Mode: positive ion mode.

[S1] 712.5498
strong (>30%): 415.3018 414.3002 [C26H40NO3+] 412.2833 [C26H38NO3+]
medium (5-30%): 710.6027 710.4410 709.9598 709.5359 709.4987 708.5328 694.5498 694.5072 562.3329 531.3198 496.3184 416.3131 414.2287 [C24H32NO5+] 413.2840 395.3194 367.1364 366.1356 340.2728 339.2652 337.2567 [C17H37O6+] 233.1809 227.1690 227.1409 213.1590 201.1658 200.1141 188.1055 [C12H14NO+] 185.1401 165.0856 159.1152 139.0743 [C8H11O2+] 87.0448 [C4H7O2+] 81.0305
-> Ion formula probably C44H74NO6+. Confidence 0.83. tR 8.8 min.
Candidates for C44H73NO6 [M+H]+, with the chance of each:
CCCCCC=CCC=CCCCCCCCC(=O)OC1CCC2(C)C(CCC3C2CC(O)C2(C)C(C(C)CCC(=O)NCC(=O)O)CCC32)C1 (21%)
something else (79%)

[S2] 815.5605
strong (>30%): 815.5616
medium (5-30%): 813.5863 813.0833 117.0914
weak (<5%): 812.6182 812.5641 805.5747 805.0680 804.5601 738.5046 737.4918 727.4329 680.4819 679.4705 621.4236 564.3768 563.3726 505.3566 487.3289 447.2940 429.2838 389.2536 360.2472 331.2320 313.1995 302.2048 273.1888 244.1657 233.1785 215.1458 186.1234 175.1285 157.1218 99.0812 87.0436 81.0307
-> Fragments with one fitting formula: 117.0914 C6H13O2+, 99.0812 C6H11O+, 87.0436 C4H7O2+. Formula: undetermined. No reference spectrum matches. tR 8.7 min.

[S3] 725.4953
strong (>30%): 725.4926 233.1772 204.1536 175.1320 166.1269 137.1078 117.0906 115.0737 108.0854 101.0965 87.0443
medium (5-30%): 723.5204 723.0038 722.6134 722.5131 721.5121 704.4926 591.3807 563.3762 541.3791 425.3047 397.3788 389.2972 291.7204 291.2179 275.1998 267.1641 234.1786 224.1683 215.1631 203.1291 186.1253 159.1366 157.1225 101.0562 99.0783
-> Ion formula probably C39H74KO9+. Another ion of the same compound would help confirm this. tR 8.6 min.

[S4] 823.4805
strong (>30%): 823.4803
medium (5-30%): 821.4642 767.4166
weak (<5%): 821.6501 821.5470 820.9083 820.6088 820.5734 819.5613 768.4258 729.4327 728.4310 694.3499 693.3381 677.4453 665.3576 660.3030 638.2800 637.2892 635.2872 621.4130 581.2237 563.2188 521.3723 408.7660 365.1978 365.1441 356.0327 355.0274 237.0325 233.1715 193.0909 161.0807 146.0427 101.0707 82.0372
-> Ion formula probably C42H72NaO14+. A better scan would help confirm this. tR 8.7 min.

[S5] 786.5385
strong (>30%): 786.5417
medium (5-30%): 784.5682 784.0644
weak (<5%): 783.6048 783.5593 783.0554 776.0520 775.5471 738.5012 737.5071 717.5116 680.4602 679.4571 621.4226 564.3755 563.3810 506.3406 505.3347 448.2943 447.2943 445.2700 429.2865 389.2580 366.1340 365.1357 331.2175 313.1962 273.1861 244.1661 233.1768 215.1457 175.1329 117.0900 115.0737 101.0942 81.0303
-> Ion formula probably C46H77NO7P+. A better scan would help confirm this. tR 8.6 min.

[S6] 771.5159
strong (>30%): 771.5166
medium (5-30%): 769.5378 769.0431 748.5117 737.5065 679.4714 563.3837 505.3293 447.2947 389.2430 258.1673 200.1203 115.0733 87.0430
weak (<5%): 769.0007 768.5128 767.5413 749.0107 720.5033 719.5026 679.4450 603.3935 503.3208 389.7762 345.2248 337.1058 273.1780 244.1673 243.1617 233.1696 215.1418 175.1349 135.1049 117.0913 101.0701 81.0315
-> Fragments with one fitting formula: 117.0913 C6H13O2+, 101.0701 C4H9N2O+, 87.0430 C4H7O2+. Formula: undetermined. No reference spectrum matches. tR 8.7 min.

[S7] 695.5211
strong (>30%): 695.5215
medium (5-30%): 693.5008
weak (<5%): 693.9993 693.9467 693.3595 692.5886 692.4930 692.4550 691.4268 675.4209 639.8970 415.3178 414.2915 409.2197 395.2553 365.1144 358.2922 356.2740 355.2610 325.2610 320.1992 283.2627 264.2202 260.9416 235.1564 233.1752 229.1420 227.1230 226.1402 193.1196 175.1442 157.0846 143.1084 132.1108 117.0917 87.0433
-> Composition C42H72NaO6+; not identified further. Another ion of the same compound would help confirm this. tR 8.6 min.

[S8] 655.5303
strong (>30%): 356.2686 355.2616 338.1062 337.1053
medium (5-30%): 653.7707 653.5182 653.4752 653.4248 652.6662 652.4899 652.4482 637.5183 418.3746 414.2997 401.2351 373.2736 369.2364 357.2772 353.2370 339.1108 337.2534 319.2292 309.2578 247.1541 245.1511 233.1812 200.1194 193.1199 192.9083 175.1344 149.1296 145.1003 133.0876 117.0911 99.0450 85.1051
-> Composition C42H71O5+; not identified further. tR 8.6 min.

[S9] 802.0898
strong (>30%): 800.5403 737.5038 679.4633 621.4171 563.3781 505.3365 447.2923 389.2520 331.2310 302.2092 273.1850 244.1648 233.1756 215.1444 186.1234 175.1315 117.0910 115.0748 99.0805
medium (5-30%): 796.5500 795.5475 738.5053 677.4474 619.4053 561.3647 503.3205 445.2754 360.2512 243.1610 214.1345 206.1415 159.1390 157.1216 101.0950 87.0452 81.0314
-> Fragments with one fitting formula: 117.0910 C6H13O2+. Formula: undetermined. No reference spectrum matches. tR 8.8 min.

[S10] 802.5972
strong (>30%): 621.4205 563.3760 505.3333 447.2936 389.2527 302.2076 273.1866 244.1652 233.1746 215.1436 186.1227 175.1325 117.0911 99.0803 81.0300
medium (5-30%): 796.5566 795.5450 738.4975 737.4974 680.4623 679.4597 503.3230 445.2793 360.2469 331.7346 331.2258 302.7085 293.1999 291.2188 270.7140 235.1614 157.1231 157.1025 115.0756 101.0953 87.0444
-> Fragments with one fitting formula: 117.0911 C6H13O2+, 115.0756 C6H11O2+, 87.0444 C4H7O2+. Formula: undetermined. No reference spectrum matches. tR 8.8 min.

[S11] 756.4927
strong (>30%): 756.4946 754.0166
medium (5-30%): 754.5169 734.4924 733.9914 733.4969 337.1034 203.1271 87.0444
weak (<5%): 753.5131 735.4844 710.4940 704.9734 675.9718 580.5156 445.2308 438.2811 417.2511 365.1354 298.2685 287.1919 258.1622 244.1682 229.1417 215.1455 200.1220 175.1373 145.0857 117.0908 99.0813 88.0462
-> Fragments with one fitting formula: 99.0813 C6H11O+, 87.0444 C4H7O2+. Formula: undetermined. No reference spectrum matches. tR 8.7 min.

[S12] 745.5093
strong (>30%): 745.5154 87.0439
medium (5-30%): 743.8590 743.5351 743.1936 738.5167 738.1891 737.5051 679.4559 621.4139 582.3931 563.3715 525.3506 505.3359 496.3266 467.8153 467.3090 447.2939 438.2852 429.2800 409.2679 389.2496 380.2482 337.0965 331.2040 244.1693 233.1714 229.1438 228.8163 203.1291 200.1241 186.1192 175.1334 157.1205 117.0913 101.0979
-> Fragments with one fitting formula: 117.0913 C6H13O2+, 87.0439 C4H7O2+. Formula: undetermined. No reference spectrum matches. tR 8.8 min.

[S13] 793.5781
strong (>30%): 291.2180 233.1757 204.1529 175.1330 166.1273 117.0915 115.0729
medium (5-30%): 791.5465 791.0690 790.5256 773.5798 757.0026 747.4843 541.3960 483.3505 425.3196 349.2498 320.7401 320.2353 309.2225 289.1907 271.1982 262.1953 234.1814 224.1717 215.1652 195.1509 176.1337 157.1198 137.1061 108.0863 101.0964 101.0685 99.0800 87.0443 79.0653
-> Fragments with one fitting formula: 117.0915 C6H13O2+, 101.0964 C6H13O+, 87.0443 C4H7O2+. Formula: undetermined. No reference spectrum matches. tR 8.7 min.

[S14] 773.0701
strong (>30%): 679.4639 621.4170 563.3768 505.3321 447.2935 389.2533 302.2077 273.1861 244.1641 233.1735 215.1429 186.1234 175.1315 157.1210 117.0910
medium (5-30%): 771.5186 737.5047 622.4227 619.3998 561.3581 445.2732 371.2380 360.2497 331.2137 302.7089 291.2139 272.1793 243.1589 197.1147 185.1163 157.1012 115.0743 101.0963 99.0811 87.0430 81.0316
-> Fragments with one fitting formula: 157.1012 C12H13+, 101.0963 C6H13O+, 99.0811 C6H11O+, 87.0430 C4H7O2+. Formula: undetermined. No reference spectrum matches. tR 8.6 min.

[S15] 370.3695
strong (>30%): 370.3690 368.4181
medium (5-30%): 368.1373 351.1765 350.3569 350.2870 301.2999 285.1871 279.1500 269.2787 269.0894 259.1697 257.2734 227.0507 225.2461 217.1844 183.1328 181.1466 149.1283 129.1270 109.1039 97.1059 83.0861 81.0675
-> Ion formula probably C23H48NO2+. A better scan would help confirm this. tR 8.6 min.

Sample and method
Organism or sample type: Homo sapiens
Acquired on: maXis
Run details: material: feces
Title: Danone fermentation study
MassIVE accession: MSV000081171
